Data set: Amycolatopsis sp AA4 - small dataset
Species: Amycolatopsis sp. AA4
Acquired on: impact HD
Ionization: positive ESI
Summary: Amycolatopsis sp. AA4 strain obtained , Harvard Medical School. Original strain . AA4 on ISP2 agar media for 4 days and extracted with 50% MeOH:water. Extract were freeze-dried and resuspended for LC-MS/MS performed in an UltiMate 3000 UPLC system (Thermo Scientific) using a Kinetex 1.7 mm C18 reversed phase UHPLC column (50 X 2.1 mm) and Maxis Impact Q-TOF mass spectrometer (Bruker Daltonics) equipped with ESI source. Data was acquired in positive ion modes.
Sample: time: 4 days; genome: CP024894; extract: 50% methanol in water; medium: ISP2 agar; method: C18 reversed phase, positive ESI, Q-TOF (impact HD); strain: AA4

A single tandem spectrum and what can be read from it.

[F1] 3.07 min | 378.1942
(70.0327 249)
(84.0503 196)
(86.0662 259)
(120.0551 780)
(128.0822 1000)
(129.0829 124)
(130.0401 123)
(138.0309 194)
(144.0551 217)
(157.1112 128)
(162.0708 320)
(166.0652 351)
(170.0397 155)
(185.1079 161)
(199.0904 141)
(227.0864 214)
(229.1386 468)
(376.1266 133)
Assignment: By mass alone: 144.0551 C8H6N3+, 120.0551 C6H6N3+. No formula scored well. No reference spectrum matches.
